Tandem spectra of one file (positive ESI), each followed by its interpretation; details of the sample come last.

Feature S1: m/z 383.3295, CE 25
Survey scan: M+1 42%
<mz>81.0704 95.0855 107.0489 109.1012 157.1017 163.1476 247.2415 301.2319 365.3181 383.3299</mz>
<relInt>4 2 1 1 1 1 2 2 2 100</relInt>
Likely formula C27H42O ([M+H]+, ion C27H43O+). Class: Steroids and steroid derivatives. (p = 0.79). RT 20.3 min.
Peak assignments: 81.0704 C6H9+; 95.0855 C7H11+; 107.0489 C7H7O+; 109.1012 C8H13+; 157.1017 C12H13+; 163.1476 C12H19+; 247.2415 C18H31+; 383.3299 C27H43O+ (precursor)
Structure candidates, most likely first: 3,5-cholestadien-7-one, CC(C)CCCC(C)C1CCC2C3C(=O)C=C4C=CCCC4(C)C3CCC12C as [M+H]+, p=51%; CC(C)CCCC(C)C1CCC2C3=CC=C4CC(=O)CCC4(C)C3CCC21C as [M+H]+, p=13%; 7-Oxocholesterol, CC(C)CCCC(C)C1CCC2C3C(=O)C=C4CC(O)CCC4(C)C3CCC12C as [M+H-H2O]+, p=4%; CC(C)CCCC(C)C1CCC2C3C(C=O)=C4C=CCCC4(C)C3CCC12C as [M+H]+, p=4%; none of these, p=28%

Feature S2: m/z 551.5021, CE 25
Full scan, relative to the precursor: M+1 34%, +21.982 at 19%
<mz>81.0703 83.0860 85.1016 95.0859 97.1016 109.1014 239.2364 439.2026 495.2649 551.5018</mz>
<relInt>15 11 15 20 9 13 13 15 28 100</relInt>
The ion is C35H67O4+. Class: Glycerolipids. (p = 1.00). RT 20.3 min.
Peak assignments: 81.0703 C6H9+; 83.0860 C6H11+; 85.1016 C6H13+; 95.0859 C7H11+; 97.1016 C7H13+; 109.1014 C8H13+; 239.2364 C16H31O+; 551.5018 C35H67O4+ (precursor)

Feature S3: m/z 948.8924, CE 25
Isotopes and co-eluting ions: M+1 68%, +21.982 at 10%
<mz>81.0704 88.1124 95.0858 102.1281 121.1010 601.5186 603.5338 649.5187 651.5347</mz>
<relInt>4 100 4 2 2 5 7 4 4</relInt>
Ion formula probably C60H118NO6+. This scan alone may not settle the call. (p = 0.79). RT 20.3 min.
Peak assignments: 95.0858 C7H11+

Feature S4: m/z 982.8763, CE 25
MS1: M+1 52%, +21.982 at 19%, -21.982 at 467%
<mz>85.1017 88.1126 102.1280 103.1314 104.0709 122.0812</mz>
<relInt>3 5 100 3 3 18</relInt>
By mass alone: 122.0812 C4H12NO3+, 102.1280 C6H16N+. Formula: undetermined. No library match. RT 20.3 min.

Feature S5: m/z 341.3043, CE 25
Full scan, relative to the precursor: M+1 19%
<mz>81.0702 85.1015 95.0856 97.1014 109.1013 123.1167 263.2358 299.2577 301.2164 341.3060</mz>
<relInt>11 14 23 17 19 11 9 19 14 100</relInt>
Probably MG 18:0, C21H42O4, as [M+H-H2O]+. (p = 0.84). RT 20.4 min.
Peak assignments: 81.0702 C6H9+; 85.1015 C6H13+; 95.0856 C7H11+; 97.1014 C7H13+; 109.1013 C8H13+; 123.1167 C9H15+; 299.2577 C18H35O3+ (loss of C3H6); 341.3060 C21H41O3+ (precursor)

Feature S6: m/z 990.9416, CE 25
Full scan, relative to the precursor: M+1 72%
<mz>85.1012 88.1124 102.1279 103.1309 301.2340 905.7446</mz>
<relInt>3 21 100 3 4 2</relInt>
Ion formula probably C63H124NO6+. This scan alone may not settle the call. (p = 0.74). RT 20.4 min.

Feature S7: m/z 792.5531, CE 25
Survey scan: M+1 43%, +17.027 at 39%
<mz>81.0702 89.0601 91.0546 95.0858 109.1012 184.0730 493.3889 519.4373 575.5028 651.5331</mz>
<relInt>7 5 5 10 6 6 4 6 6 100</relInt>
The ion is C45H79NO8P+. RT 20.4 min.

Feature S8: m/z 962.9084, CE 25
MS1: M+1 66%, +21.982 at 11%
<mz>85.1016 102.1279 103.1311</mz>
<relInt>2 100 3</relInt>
Ion formula probably C61H120NO6+. (p = 0.85). RT 20.4 min.

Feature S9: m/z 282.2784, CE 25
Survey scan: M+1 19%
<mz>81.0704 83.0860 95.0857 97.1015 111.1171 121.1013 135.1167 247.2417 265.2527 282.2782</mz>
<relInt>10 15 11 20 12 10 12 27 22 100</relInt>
Tentatively the lipid FA 18:1 amide (C18H35NO, [M+H]+). (p = 0.63). RT 20.4 min.
Peak assignments: 81.0704 C6H9+; 83.0860 C6H11+; 95.0857 C7H11+; 97.1015 C7H13+; 111.1171 C8H15+; 121.1013 C9H13+; 135.1167 C10H15+; 247.2417 C18H31+ (loss of H2O + NH3); 265.2527 C18H33O+ (loss of NH3); 282.2782 C18H36NO+ (precursor)

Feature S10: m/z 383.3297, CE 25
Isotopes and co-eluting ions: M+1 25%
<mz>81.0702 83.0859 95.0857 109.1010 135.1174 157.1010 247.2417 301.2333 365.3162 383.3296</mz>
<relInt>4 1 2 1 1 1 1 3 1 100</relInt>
Likely formula C27H42O ([M+H]+, ion C27H43O+). Class: Steroids and steroid derivatives. (p = 0.78). RT 20.4 min.
Peak assignments: 81.0702 C6H9+; 83.0859 C6H11+; 95.0857 C7H11+; 109.1010 C8H13+; 135.1174 C10H15+; 157.1010 C12H13+; 247.2417 C18H31+; 383.3296 C27H43O+ (precursor)
Structure candidates, most likely first: 3,5-cholestadien-7-one, CC(C)CCCC(C)C1CCC2C3C(=O)C=C4C=CCCC4(C)C3CCC12C as [M+H]+, p=51%; CC(C)CCCC(C)C1CCC2C3=CC=C4CC(=O)CCC4(C)C3CCC21C as [M+H]+, p=13%; 7-Oxocholesterol, CC(C)CCCC(C)C1CCC2C3C(=O)C=C4CC(O)CCC4(C)C3CCC12C as [M+H-H2O]+, p=4%; CC(C)CCCC(C)C1CCC2C3C(C=O)=C4C=CCCC4(C)C3CCC12C as [M+H]+, p=4%; none of these, p=28%

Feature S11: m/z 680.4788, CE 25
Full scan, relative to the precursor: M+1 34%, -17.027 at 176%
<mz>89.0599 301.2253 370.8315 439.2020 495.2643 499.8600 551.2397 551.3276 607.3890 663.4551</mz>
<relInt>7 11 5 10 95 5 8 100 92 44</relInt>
Likely Tris(2,4-di-tert-butylphenyl)phosphate, CC(C)(C)c1ccc(OP(=O)(Oc2ccc(C(C)(C)C)cc2C(C)(C)C)Oc2ccc(C(C)(C)C)cc2C(C)(C)C)c(C(C)(C)C)c1 or a close isomer (C42H63O4P, [M+NH4]+). RT 20.4 min.

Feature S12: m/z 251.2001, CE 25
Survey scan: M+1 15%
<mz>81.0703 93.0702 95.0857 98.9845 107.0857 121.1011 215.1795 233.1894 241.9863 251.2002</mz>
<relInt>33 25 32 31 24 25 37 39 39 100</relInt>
The ion is C16H27O2+. (p = 1.00). RT 20.4 min.
Peak assignments: 81.0703 C6H9+; 93.0702 C7H9+; 95.0857 C7H11+; 107.0857 C8H11+; 121.1011 C9H13+; 215.1795 C16H23+ (loss of 2 H2O); 233.1894 C16H25O+ (loss of H2O); 251.2002 C16H27O2+ (precursor)

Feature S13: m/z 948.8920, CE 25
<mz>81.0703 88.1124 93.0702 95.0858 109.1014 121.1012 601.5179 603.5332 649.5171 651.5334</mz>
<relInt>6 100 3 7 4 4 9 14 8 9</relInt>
Ion formula probably C60H118NO6+. This scan alone may not settle the call. (p = 0.79) The spectrum may be mixed. RT 20.4 min.
Peak assignments: 81.0703 C6H9+; 95.0858 C7H11+; 109.1014 C8H13+

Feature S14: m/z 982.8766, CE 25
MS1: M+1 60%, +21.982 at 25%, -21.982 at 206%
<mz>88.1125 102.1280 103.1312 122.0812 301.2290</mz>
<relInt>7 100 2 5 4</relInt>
Ion formula probably C63H116NO6+. This scan alone may not settle the call. (p = 0.71). RT 20.5 min.

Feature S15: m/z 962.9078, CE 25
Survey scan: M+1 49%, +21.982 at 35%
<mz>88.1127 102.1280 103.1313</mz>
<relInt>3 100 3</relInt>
Ion formula probably C61H120NO6+. (p = 0.85). RT 20.5 min.

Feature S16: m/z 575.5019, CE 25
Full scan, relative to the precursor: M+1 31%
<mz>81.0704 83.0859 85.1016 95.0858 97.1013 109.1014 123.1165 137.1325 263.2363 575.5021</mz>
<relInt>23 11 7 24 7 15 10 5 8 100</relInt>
Ion formula probably C37H67O4+. This spectrum alone may not be enough to confirm it. (p = 0.67). RT 20.5 min.
Peak assignments: 81.0704 C6H9+; 83.0859 C6H11+; 85.1016 C6H13+; 95.0858 C7H11+; 97.1013 C7H13+; 109.1014 C8H13+; 123.1165 C9H15+; 137.1325 C10H17+; 263.2363 C18H31O+; 575.5021 C37H67O4+ (precursor)

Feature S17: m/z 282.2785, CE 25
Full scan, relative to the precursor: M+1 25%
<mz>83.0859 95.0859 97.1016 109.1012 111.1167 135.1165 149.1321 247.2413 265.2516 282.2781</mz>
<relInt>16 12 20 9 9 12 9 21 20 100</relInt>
Tentatively the lipid FA 18:1 amide (C18H35NO, [M+H]+). (p = 0.63). RT 20.5 min.
Peak assignments: 83.0859 C6H11+; 95.0859 C7H11+; 97.1016 C7H13+; 109.1012 C8H13+; 111.1167 C8H15+; 135.1165 C10H15+; 149.1321 C11H17+; 247.2413 C18H31+ (loss of H2O + NH3); 282.2781 C18H36NO+ (precursor)

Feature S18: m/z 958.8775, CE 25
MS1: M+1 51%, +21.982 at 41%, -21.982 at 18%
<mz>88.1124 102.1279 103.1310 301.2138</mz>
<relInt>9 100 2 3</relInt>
Ion formula probably C61H116NO6+. This scan alone may not settle the call. (p = 0.79). RT 20.5 min.

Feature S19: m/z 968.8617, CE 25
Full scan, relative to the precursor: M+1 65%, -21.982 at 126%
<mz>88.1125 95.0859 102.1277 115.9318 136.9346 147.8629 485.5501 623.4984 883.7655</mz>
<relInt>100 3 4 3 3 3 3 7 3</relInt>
Ion formula probably C62H114NO6+. Class: Glycerolipids. (p = 0.76). RT 20.6 min.

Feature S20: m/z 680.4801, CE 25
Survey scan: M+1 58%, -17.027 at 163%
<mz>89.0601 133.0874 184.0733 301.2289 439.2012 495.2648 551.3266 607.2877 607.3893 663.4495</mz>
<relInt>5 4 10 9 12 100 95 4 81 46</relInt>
Likely Tris(2,4-di-tert-butylphenyl)phosphate, CC(C)(C)c1ccc(OP(=O)(Oc2ccc(C(C)(C)C)cc2C(C)(C)C)Oc2ccc(C(C)(C)C)cc2C(C)(C)C)c(C(C)(C)C)c1 or a close isomer (C42H63O4P, [M+NH4]+). Class: Organic phosphoric acids and derivatives. (p = 0.75). RT 20.6 min.
Peak assignments: 184.0733 C5H15NO4P+; 495.2648 C30H40O4P+; 607.3893 C38H56O4P+ (loss of C4H11N)
Structure candidates for C42H63O4P [M+NH4]+, most likely first: Tris(2,4-di-tert-butylphenyl)phosphate, CC(C)(C)c1ccc(OP(=O)(Oc2ccc(C(C)(C)C)cc2C(C)(C)C)Oc2ccc(C(C)(C)C)cc2C(C)(C)C)c(C(C)(C)C)c1, p=36%; tris(3,5-ditert-butylphenyl) phosphate, CC(C)(C)c1cc(OP(=O)(Oc2cc(C(C)(C)C)cc(C(C)(C)C)c2)Oc2cc(C(C)(C)C)cc(C(C)(C)C)c2)cc(C(C)(C)C)c1, p=4%; none of these, p=60%

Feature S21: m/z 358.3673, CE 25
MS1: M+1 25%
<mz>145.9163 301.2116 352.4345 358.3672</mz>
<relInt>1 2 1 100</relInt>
Ion formula probably C22H48NO2+. RT 20.6 min.

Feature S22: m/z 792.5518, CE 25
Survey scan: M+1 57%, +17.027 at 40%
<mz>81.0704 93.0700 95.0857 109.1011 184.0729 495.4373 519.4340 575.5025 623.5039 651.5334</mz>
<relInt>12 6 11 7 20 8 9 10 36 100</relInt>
The ion is C45H79NO8P+. RT 20.6 min.

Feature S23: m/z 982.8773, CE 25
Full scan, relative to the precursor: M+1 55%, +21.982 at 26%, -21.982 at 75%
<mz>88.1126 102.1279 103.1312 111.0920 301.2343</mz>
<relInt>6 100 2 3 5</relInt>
Ion formula probably C63H116NO6+. This scan alone may not settle the call. (p = 0.71). RT 20.6 min.

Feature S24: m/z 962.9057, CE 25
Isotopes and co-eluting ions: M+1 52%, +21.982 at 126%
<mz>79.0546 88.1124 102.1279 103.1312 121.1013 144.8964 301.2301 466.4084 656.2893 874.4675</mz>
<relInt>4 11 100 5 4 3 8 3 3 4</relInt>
Ion formula probably C61H120NO6+. (p = 0.85). RT 20.6 min.

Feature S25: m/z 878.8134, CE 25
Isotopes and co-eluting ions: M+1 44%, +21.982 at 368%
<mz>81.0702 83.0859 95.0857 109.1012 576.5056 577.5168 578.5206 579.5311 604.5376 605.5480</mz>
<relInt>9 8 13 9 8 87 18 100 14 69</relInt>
The ion is C55H108NO6+. This scan alone may not settle the call. RT 20.6 min.

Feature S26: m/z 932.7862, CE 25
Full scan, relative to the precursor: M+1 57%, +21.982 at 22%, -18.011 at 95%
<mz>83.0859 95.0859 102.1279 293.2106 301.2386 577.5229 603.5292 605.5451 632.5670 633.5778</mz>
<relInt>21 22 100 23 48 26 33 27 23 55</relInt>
By mass alone: 102.1279 C6H16N+, 95.0859 C7H11+, 83.0859 C6H11+. Formula: undetermined. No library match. RT 20.6 min.

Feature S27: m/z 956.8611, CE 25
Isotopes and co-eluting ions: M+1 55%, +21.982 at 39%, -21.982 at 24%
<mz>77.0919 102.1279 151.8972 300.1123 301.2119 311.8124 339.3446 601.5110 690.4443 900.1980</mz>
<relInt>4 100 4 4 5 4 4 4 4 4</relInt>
Ion formula probably C61H114NO6+. Class: Glycerolipids. (p = 0.81). RT 20.6 min.

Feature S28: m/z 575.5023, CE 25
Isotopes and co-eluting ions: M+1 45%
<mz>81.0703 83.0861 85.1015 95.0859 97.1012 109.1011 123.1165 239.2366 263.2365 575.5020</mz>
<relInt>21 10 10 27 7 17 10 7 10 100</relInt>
Likely formula C37H68O5 ([M+H-H2O]+, ion C37H67O4+). Class: Glycerolipids. (p = 0.91). RT 20.6 min.
Peak assignments: 81.0703 C6H9+; 83.0861 C6H11+; 85.1015 C6H13+; 95.0859 C7H11+; 97.1012 C7H13+; 109.1011 C8H13+; 123.1165 C9H15+; 239.2366 C16H31O+; 263.2365 C18H31O+; 575.5020 C37H67O4+ (precursor)

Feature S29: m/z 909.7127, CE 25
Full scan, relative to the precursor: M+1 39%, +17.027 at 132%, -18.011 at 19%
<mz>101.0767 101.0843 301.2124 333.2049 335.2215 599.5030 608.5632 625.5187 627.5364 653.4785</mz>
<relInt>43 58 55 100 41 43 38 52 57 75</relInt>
Ion formula probably C55H98NaO8+. RT 20.6 min.
Peak assignments: 333.2049 C18H30NaO4+; 335.2215 C20H31O4+; 627.5364 C41H71O4+; 653.4785 C39H66NaO6+

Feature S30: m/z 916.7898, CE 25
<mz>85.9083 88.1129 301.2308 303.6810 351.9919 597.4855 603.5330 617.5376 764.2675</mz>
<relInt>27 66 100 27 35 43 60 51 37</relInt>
Ion formula probably C57H106NO7+. This scan alone may not settle the call. Some main peaks are unassigned, so the spectrum may be mixed. RT 20.6 min.

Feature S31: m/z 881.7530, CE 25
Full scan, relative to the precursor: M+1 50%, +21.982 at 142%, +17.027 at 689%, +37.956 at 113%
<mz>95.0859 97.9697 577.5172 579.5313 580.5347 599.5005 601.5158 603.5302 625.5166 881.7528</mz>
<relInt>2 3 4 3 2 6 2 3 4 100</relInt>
By mass alone: 95.0859 C7H11+. Formula: undetermined. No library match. RT 20.7 min.

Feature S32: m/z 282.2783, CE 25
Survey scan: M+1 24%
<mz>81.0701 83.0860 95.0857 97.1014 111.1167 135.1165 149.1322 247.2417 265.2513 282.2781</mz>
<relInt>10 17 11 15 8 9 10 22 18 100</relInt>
Likely formula C18H35NO ([M+H]+, ion C18H36NO+). Class: Fatty Acyls. (p = 0.75). RT 20.7 min.
Peak assignments: 81.0701 C6H9+; 83.0860 C6H11+; 95.0857 C7H11+; 97.1014 C7H13+; 111.1167 C8H15+; 135.1165 C10H15+; 149.1322 C11H17+; 247.2417 C18H31+ (loss of H2O + NH3); 282.2781 C18H36NO+ (precursor)

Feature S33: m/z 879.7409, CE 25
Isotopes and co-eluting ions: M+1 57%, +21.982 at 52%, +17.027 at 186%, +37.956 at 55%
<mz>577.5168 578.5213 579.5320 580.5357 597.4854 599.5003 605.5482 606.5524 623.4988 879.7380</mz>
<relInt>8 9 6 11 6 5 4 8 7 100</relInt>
The ion is C55H100NaO6+. Class: Glycerolipids. This scan alone may not settle the call. (p = 0.95). RT 20.7 min.
Peak assignments: 577.5168 C35H70NaO4+; 579.5320 C35H72NaO4+; 597.4854 C37H66NaO4+; 599.5003 C37H68NaO4+; 605.5482 C37H74NaO4+; 879.7380 C55H100NaO6+ (precursor)

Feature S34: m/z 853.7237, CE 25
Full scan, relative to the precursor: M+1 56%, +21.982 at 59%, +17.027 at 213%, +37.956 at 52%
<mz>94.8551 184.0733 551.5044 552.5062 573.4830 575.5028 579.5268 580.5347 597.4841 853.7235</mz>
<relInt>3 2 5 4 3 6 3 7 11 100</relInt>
Ion formula probably C53H98NaO6+. RT 20.7 min.
Peak assignments: 184.0733 C9H12O4+•; 597.4841 C37H66NaO4+; 853.7235 C53H98NaO6+ (precursor)

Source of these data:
Organism or sample type: Mus musculus
Instrument: Thermo Q Exactive Plus Orbitrap
Study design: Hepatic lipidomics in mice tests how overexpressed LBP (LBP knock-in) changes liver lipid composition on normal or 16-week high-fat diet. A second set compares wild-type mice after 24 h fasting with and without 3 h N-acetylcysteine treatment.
Method: positive mode, reversed phase C18
Genotype: wild type
Material: liver
Treatment: 24 h fasting, no NAC
Sample: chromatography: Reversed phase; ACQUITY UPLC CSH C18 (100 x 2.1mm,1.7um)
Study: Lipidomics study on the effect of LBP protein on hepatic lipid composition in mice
